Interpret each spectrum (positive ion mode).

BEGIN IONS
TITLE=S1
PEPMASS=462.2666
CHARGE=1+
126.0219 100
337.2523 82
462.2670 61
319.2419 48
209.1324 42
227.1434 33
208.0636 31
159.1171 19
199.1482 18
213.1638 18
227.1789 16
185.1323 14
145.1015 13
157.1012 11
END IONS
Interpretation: Tentative composition C26H40NO4S+. Eluted at 3.8 min.
Annotated peaks: 126.0219 = C2H8NO3S+ | 145.1015 = C11H13+ | 157.1012 = C12H13+ | 159.1171 = C12H15+ | 185.1323 = C14H17+ | 199.1482 = C15H19+ | 208.0636 = C7H14NO4S+ | 209.1324 = C16H17+ | 213.1638 = C16H21+ | 227.1434 = C16H19O+ | 227.1789 = C17H23+ | 319.2419 = C24H31+ (C2H9NO4S lost) | 337.2523 = C24H33O+ (C2H7NO3S lost) | 462.2670 = precursor

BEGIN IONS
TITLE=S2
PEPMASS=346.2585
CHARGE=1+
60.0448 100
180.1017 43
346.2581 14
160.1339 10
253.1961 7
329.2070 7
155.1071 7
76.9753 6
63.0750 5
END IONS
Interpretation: Formula candidates: C18H36NO5+, score 0.67. If C18H36NO5+: fragments: 180.1017 C10H14NO2+, 160.1339 C8H18NO2+, 155.1071 C9H15O2+, 60.0448 C2H6NO+. Eluted at 3.8 min.

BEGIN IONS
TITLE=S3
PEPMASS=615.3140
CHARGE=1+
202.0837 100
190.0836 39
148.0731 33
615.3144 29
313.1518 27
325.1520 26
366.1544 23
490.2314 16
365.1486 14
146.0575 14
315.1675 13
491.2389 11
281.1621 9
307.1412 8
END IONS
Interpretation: [M+Na]+ of C33H44N4O6; best candidate, uncertain: Urobilinogen, CCC1=C(C)C(Cc2[nH]c(Cc3[nH]c(CC4NC(=O)C(C)=C4CC)c(C)c3CCC(=O)O)c(CCC(=O)O)c2C)NC1=O. Class: Tetrapyrroles and derivatives. Eluted at 3.8 min.
Annotated peaks: 146.0575 = C7H9NNaO+ | 148.0731 = C7H11NNaO+ | 190.0836 = C9H13NNaO2+ | 202.0837 = C10H13NNaO2+ | 281.1621 = C16H22N2NaO+ | 325.1520 = C17H22N2NaO3+ | 490.2314 = C26H33N3NaO5+ (C7H11NO lost) | 615.3144 = precursor
Ranked candidates for C33H44N4O6 [M+Na]+: 0.64 Urobilinogen, CCC1=C(C)C(Cc2[nH]c(Cc3[nH]c(CC4NC(=O)C(C)=C4CC)c(C)c3CCC(=O)O)c(CCC(=O)O)c2C)NC1=O | 0.04 CCC1=C(C)C(Cc2[nH]c(Cc3[nH]c(CC4NC(=O)C(CC)=C4C)c(C)c3CCC(=O)O)c(CCC(=O)O)c2C)NC1=O | 0.32 none of these

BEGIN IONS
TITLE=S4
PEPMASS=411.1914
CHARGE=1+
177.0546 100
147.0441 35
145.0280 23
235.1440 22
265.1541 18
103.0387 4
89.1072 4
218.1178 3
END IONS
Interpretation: Likely COc1cc(C=CC(=O)NCCCCNC(=O)C=Cc2ccc(O)cc2)ccc1O (C23H26N2O5, [M+H]+). Class: Cinnamic acids and derivatives. Eluted at 3.7 min.
Annotated peaks: 145.0280 = C9H5O2+ | 147.0441 = C9H7O2+ coumaroyl acylium | 177.0546 = C10H9O3+ feruloyl acylium | 235.1440 = C13H19N2O2+ from *NCCCCNC(=O)C=Cc1ccc(O)cc1 | 265.1541 = C14H21N2O3+ (C9H6O2 lost)
Ranked candidates for C23H26N2O5 [M+H]+: 0.72 COc1cc(C=CC(=O)NCCCCNC(=O)C=Cc2ccc(O)cc2)ccc1O | 0.04 Coumaroyl feruloylputrescine, COc1cc(C=CC(=O)N(CCCCN)C(=O)C=Cc2ccc(O)cc2)ccc1O | 0.24 none of these

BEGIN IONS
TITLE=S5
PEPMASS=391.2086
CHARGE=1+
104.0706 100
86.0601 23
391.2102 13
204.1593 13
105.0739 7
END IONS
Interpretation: Tentative composition C20H32NaO6+. This scan alone may not settle the call. Some main peaks are unassigned, so the spectrum may be mixed. Eluted at 3.8 min.

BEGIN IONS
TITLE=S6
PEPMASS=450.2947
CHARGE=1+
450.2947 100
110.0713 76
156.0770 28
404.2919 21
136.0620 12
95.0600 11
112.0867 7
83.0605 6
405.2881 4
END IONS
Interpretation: Likely formula C24H39N3O5 ([M+H]+, ion C24H40N3O5+). Class: Carboxylic acids and derivatives. Eluted at 3.9 min.
Annotated peaks: 83.0605 = C4H7N2+ | 95.0600 = C5H7N2+ | 110.0713 = C5H8N3+ | 112.0867 = C5H10N3+ | 156.0770 = C6H10N3O2+ | 404.2919 = C23H38N3O3+ (CH2O2 lost) | 450.2947 = precursor

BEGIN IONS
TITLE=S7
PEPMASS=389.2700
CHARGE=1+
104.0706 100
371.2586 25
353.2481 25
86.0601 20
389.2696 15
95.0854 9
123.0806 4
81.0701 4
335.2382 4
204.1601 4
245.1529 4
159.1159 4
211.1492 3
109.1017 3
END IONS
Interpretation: Low-mass fragments fit 104.0706 C4H10NO2+, 95.0854 C7H11+, 86.0601 C4H8NO+. Eluted at 3.6 min.

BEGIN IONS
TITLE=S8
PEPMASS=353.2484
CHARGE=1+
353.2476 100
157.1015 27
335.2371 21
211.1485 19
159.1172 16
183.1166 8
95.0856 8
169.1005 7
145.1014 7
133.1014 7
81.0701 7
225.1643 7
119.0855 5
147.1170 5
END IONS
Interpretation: Low-mass fragments fit 159.1172 C12H15+, 157.1015 C12H13+, 147.1170 C11H15+, 145.1014 C11H13+, 133.1014 C10H13+, 119.0855 C9H11+, 95.0856 C7H11+, 81.0701 C6H9+. Eluted at 3.6 min.

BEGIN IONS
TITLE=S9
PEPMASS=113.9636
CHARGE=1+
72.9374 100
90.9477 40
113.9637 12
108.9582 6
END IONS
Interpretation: Probably not a sample metabolite as such: iron adduct ion, FeC2H4NO+. Eluted at 3.5 min.

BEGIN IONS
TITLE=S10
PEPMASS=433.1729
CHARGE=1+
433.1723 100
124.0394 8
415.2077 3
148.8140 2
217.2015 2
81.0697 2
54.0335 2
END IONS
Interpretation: Tentative composition C23H26N2NaO5+. Eluted at 3.7 min.
Annotated peaks: 54.0335 = C3H4N+ | 81.0697 = C6H9+ | 124.0394 = C6H6NO2+ | 433.1723 = precursor

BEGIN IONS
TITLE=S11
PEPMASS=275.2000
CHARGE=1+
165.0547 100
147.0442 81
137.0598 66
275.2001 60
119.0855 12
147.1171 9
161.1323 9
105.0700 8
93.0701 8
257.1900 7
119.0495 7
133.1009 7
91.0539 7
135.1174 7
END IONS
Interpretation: Composition C18H27O2+; not identified further. Eluted at 4.0 min.
Annotated peaks: 91.0539 = C7H7+ (C11H20O2 lost) | 93.0701 = C7H9+ (C11H18O2 lost) | 105.0700 = C8H9+ (C10H18O2 lost) | 119.0495 = C8H7O+ (C10H20O lost) | 119.0855 = C9H11+ (C9H16O2 lost) | 133.1009 = C10H13+ (C8H14O2 lost) | 135.1174 = C10H15+ (C8H12O2 lost) | 137.0598 = C8H9O2+ (C10H18 lost) | 147.0442 = C9H7O2+ (C9H20 lost) | 147.1171 = C11H15+ (C7H12O2 lost) | 161.1323 = C12H17+ (C6H10O2 lost) | 257.1900 = C18H25O+ (H2O lost) | 275.2001 = precursor

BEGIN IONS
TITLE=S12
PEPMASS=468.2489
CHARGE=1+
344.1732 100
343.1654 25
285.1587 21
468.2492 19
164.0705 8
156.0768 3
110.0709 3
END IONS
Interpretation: Formula candidates: C26H34N3O5+, score 0.79. If right, neutral C26H33N3O5, [M+H]+. If C26H34N3O5+: assigned ions: 343.1654 C19H23N2O4+, 285.1587 C17H21N2O2+, 164.0705 C9H10NO2+. Eluted at 3.8 min.

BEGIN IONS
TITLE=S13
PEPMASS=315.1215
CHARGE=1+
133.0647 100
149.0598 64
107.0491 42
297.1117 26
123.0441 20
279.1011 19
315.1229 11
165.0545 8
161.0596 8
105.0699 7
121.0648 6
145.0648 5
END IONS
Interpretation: Tentatively 6-Hydroxyenterolactone, O=C1OCC(Cc2cccc(O)c2)C1Cc1cc(O)ccc1O or a related isomer (C18H18O5, [M+H]+). Class: Furanoid lignans. Eluted at 3.6 min.
Annotated peaks: 105.0699 = C8H9+ | 107.0491 = C7H7O+ | 121.0648 = C8H9O+ (C10H10O4 lost) | 123.0441 = C7H7O2+ (C11H12O3 lost) | 133.0647 = C9H9O+ (C9H10O4 lost) | 145.0648 = C10H9O+ (C8H10O4 lost) | 149.0598 = C9H9O2+ (C9H10O3 lost) | 161.0596 = C10H9O2+ (C8H10O3 lost) | 165.0545 = C9H9O3+ (C9H10O2 lost) | 279.1011 = C18H15O3+ (2 H2O lost) | 297.1117 = C18H17O4+ (H2O lost) | 315.1229 = precursor
Ranked candidates for C18H18O5 [M+H]+: 0.26 5-Hydroxyenterolactone, O=C1OCC(Cc2cccc(O)c2)C1Cc1cc(O)cc(O)c1 | 0.10 4'-Hydroxyenterolactone, O=C1OCC(Cc2ccc(O)c(O)c2)C1Cc1cccc(O)c1 | 0.08 4-Hydroxyenterolactone, O=C1OCC(Cc2cccc(O)c2)C1Cc1ccc(O)c(O)c1 | 0.04 6'-Hydroxyenterolactone, O=C1OCC(Cc2cc(O)ccc2O)C1Cc1cccc(O)c1 | 0.04 6-Hydroxyenterolactone, O=C1OCC(Cc2cccc(O)c2)C1Cc1cc(O)ccc1O | 0.48 none of these

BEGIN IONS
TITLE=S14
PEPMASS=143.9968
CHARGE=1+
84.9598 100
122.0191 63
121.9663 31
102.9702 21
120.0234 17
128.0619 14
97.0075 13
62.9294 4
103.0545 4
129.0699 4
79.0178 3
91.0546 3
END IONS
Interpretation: Likely inorganic or metal-containing ion. This scan alone may not settle the call. Eluted at 3.9 min.

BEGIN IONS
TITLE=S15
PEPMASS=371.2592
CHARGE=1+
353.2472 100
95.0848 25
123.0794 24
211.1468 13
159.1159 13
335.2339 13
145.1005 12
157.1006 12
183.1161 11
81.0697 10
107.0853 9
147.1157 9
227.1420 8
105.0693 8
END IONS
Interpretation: Likely formula C24H38O5 ([M+H-2H2O]+, ion C24H35O3+). Class: Steroids and steroid derivatives. Eluted at 3.6 min.
Annotated peaks: 81.0697 = C6H9+ | 95.0848 = C7H11+ | 105.0693 = C8H9+ | 107.0853 = C8H11+ | 145.1005 = C11H13+ | 157.1006 = C12H13+ | 159.1159 = C12H15+ | 183.1161 = C14H15+ (C10H20O3 lost) | 353.2472 = C24H33O2+ (H2O lost)
Ranked candidates for C24H38O5 [M+H-2H2O]+: 0.12 CC(CCC(=O)O)C1CCC2C3C(=CC(O)C12C)C1(C)CCC(O)CC1CC3O | 0.10 CC(CCC(=O)O)C1CCC2C3C(=O)C(O)C4CC(O)CCC4(C)C3CCC12C | 0.03 CC(CCC(=O)O)C1CCC2C3C(O)C=C4CC(O)CCC4(C)C3C(O)CC12C | 0.75 none of these

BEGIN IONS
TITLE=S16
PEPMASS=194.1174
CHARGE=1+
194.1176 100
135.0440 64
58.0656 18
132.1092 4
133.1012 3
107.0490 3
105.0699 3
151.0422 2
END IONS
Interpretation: [M]+ of C11H16NO2; best candidate, uncertain: (4-carboxyphenyl)methyl-trimethylazanium, C[N+](C)(C)Cc1ccc(C(=O)O)cc1. Eluted at 4.0 min.
Annotated peaks: 58.0656 = C3H8N+ (C8H8O2 lost) | 105.0699 = C8H9+ (C3H7NO2 lost) | 107.0490 = C7H7O+ (C4H9NO lost) | 133.1012 = C10H13+ (CH3NO2 lost) | 135.0440 = C8H7O2+ (C3H9N lost) | 194.1176 = precursor
Ranked candidates for C11H16NO2 [M]+: 0.57 (4-carboxyphenyl)methyl-trimethylazanium, C[N+](C)(C)Cc1ccc(C(=O)O)cc1 | 0.06 (3-carboxyphenyl)methyl-trimethylazanium, C[N+](C)(C)Cc1cccc(C(=O)O)c1 | 0.37 none of these

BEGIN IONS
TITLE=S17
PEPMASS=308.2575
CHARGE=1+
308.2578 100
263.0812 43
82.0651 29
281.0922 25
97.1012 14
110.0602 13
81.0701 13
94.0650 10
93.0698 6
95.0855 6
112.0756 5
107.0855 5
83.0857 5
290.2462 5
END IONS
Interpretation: Tentative composition C19H34NO2+. This scan alone may not settle the call. Eluted at 3.9 min.
Annotated peaks: 81.0701 = C6H9+ | 82.0651 = C5H8N+ | 83.0857 = C6H11+ | 93.0698 = C7H9+ | 94.0650 = C6H8N+ | 95.0855 = C7H11+ | 97.1012 = C7H13+ | 107.0855 = C8H11+ | 110.0602 = C6H8NO+ (C13H26O lost) | 112.0756 = C6H10NO+ (C13H24O lost) | 308.2578 = precursor
Ranked candidates for C19H33NO2 [M+H]+: 0.13 CCC=C(C)C(O)CC(C)C=C1CN2CCCC2C(C)(O)C1 | 0.07 3-methyl-4-tridecyl-1H-pyrrole-2-carboxylic acid, CCCCCCCCCCCCCc1c[nH]c(C(=O)O)c1C | 0.06 COC(C(C)C(C)C(O)C1=CCC(C)C=C1)C1CCCN1C | 0.74 none of these

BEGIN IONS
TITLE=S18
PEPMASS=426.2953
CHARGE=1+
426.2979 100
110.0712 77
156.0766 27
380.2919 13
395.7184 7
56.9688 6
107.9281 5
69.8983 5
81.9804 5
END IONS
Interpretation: Likely formula C22H39N3O5 ([M+H]+, ion C22H40N3O5+). Eluted at 3.8 min.
Annotated peaks: 110.0712 = C5H8N3+ | 156.0766 = C6H10N3O2+ | 380.2919 = C21H38N3O3+ (CH2O2 lost) | 426.2979 = precursor
Ranked candidates for C22H39N3O5 [M+H]+: 0.11 O=C(CCCCCCCCC(O)CCCCCCO)NC(Cc1cnc[nH]1)C(=O)O (in silico) | 0.06 O=C(CC(O)CCCCCCCCCCCCCO)NC(Cc1c[nH]cn1)C(=O)O (in silico) | 0.83 none of these

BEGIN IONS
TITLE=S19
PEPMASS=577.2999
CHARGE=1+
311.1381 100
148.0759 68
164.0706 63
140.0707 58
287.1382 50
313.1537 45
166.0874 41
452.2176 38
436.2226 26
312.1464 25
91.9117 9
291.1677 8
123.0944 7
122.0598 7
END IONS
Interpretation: Tentative composition C32H41N4O6+. Eluted at 3.7 min.
Annotated peaks: 122.0598 = C7H8NO+ | 140.0707 = C7H10NO2+ | 148.0759 = C9H10NO+ | 164.0706 = C9H10NO2+ | 287.1382 = C16H19N2O3+ | 311.1381 = C18H19N2O3+ | 312.1464 = C18H20N2O3+• | 313.1537 = C18H21N2O3+ | 436.2226 = C25H30N3O4+ (C7H11NO2 lost) | 452.2176 = C25H30N3O5+ (C7H11NO lost)

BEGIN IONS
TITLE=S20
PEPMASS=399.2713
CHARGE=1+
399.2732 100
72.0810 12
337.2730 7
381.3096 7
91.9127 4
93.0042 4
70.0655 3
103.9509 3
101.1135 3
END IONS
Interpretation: Low-mass fragments fit 72.0810 C4H10N+, 70.0655 C4H8N+. Possible markers: 70.0655 (proline immonium). Eluted at 3.9 min.

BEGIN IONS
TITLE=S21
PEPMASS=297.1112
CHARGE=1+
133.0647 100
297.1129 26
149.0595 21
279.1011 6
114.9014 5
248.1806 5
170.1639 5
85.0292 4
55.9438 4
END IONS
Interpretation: Composition C18H17O4+; not identified further. Eluted at 3.6 min.
Annotated peaks: 85.0292 = C4H5O2+ | 133.0647 = C9H9O+ (C9H8O3 lost) | 149.0595 = C9H9O2+ (C9H8O2 lost) | 279.1011 = C18H15O3+ (H2O lost) | 297.1129 = precursor
Ranked candidates for C18H18O5 [M+H-H2O]+: 0.24 4-Hydroxyenterolactone, O=C1OCC(Cc2cccc(O)c2)C1Cc1ccc(O)c(O)c1 | 0.20 5-Hydroxyenterolactone, O=C1OCC(Cc2cccc(O)c2)C1Cc1cc(O)cc(O)c1 | 0.09 6-Hydroxyenterolactone, O=C1OCC(Cc2cccc(O)c2)C1Cc1cc(O)ccc1O | 0.04 2-Hydroxyenterolactone, O=C1OCC(Cc2cccc(O)c2)C1Cc1cccc(O)c1O | 0.43 none of these

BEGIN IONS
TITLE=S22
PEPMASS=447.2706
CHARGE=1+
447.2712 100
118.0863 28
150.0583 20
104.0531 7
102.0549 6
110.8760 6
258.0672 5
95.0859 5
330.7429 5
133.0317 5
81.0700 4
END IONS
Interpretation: Low-mass fragments fit 118.0863 C5H12NO2+, 102.0549 C4H8NO2+, 95.0859 C7H11+, 81.0700 C6H9+. Formula candidates: C22H43N2O3S2+, score 0.09. Eluted at 3.9 min.

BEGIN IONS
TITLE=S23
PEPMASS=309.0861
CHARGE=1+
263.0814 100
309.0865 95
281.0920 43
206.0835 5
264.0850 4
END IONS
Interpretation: Likely Flazin, O=C(O)c1cc2c([nH]c3ccccc32)c(-c2ccc(CO)o2)n1 (C17H12N2O4, [M+H]+). Eluted at 3.8 min.
Annotated peaks: 263.0814 = C16H11N2O2+ (CH2O2 lost) | 281.0920 = C16H13N2O3+ (CO lost) | 309.0865 = precursor
Ranked candidates for C17H12N2O4 [M+H]+: 0.76 Flazin, O=C(O)c1cc2c([nH]c3ccccc32)c(-c2ccc(CO)o2)n1 | 0.24 none of these

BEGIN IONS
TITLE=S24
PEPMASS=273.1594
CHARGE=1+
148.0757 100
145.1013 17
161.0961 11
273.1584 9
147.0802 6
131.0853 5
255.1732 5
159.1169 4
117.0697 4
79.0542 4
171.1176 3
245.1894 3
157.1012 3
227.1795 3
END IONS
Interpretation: Tentative composition C16H21N2O2+. This scan alone may not settle the call. Eluted at 3.6 min.
Annotated peaks: 79.0542 = C6H7+ (C10H14N2O2 lost) | 117.0697 = C9H9+ (C7H12N2O2 lost) | 131.0853 = C10H11+ (C6H10N2O2 lost) | 145.1013 = C11H13+ (C5H8N2O2 lost) | 147.0802 = C10H11O+ (C6H10N2O lost) | 148.0757 = C9H10NO+ (C7H11NO lost) | 159.1169 = C12H15+ (C4H6N2O2 lost) | 161.0961 = C11H13O+ (C5H8N2O lost) | 273.1584 = precursor

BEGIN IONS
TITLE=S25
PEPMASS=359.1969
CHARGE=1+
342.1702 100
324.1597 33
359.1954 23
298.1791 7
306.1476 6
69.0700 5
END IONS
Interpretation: Likely formula C20H26N2O4 ([M+H]+, ion C20H27N2O4+). This scan alone may not settle the call. Eluted at 3.5 min.
Annotated peaks: 69.0700 = C5H9+ | 298.1791 = C19H24NO2+ (CH3NO2 lost) | 324.1597 = C20H22NO3+ (H2O + NH3 lost) | 342.1702 = C20H24NO4+ (NH3 lost) | 359.1954 = precursor
Ranked candidates for C20H26N2O4 [M+H]+: 0.14 O=C(O)CCCCCCCC1NC(C(=O)O)Cc2c1[nH]c1ccccc21 (in silico) | 0.86 none of these

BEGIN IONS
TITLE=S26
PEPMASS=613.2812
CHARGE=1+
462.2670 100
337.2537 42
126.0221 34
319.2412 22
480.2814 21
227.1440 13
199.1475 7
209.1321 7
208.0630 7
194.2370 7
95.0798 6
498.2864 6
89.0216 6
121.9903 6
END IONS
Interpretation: Composition C26H49N2O10S2+; not identified further. Class: Steroids and steroid derivatives. Eluted at 3.6 min.
Annotated peaks: 121.9903 = C2H4NO3S+ | 126.0221 = C2H8NO3S+ | 199.1475 = C15H19+ | 227.1440 = C16H19O+ | 337.2537 = C24H33O+

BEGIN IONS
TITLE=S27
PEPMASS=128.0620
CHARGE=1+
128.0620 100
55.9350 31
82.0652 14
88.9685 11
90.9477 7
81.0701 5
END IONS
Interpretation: Likely inorganic or metal-containing ion. This scan alone may not settle the call. Eluted at 3.9 min.

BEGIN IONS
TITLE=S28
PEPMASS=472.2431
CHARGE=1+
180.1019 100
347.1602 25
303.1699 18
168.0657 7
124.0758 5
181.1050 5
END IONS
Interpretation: Formula candidates: C25H34N3O6+, score 0.51. If right, neutral C25H33N3O6, [M+H]+. If C25H34N3O6+: peaks explained: 347.1602 C18H23N2O5+, 303.1699 C17H23N2O3+, 180.1019 C10H14NO2+, 168.0657 C8H10NO3+, 124.0758 C7H10NO+. Eluted at 3.8 min.

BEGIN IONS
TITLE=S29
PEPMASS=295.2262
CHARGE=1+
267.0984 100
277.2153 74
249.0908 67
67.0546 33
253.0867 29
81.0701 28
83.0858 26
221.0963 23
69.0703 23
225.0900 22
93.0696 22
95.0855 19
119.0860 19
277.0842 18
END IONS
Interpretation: Composition C18H31O3+; not identified further. This scan alone may not settle the call. Eluted at 3.5 min.

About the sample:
Organism: Mus musculus
Instrument: Q Exactive
Preparation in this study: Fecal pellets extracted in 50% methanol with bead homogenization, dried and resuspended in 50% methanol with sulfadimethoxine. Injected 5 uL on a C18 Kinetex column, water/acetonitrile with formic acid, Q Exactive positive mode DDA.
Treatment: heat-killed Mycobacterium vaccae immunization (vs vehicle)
Material: feces
Method: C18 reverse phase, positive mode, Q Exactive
Setting: normal light:dark cycle
Latitude and longitude as deposited: 40.10 N, 107.25 W
Social defeat: SD
Strain: C57BL/6N
Time: day 48
Dataset: ONR Primary - Stool
